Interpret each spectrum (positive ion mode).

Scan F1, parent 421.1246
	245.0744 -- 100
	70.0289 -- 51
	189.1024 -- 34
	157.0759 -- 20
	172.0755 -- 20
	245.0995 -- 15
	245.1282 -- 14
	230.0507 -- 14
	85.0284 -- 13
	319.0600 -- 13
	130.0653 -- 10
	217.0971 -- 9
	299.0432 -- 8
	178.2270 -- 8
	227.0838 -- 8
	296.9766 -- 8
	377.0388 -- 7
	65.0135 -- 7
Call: Low-mass fragments fit 172.0755 C11H10NO+, 157.0759 C10H9N2+, 130.0653 C9H8N+, 85.0284 C4H5O2+, 70.0289 C3H4NO+. Collision energy 40.

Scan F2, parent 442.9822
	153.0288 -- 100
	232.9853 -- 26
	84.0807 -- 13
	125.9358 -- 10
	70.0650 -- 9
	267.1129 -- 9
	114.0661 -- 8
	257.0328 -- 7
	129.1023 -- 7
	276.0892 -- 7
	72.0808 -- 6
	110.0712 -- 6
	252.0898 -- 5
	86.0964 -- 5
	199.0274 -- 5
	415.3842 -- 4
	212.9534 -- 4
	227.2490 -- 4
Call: Low-mass fragments fit 129.1023 C6H13N2O+, 114.0661 C4H8N3O+, 110.0712 C5H8N3+, 84.0807 C5H10N+, 72.0808 C4H10N+, 70.0650 C4H8N+. Collision energy 50.

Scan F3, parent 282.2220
	282.2219 -- 100 C20H28N+ (precursor)
	134.0967 -- 4 C9H12N+ loss of C11H16
	211.1358 -- 3 C15H17N+•
	89.0599 -- 2
	210.1281 -- 1 C15H16N+ loss of C5H12
Call: Likely formula C20H27N ([M+H]+, ion C20H28N+). Estimated probability 0.89. Collision energy 30.

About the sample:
Organism listed for the study: Homo sapiens
Title: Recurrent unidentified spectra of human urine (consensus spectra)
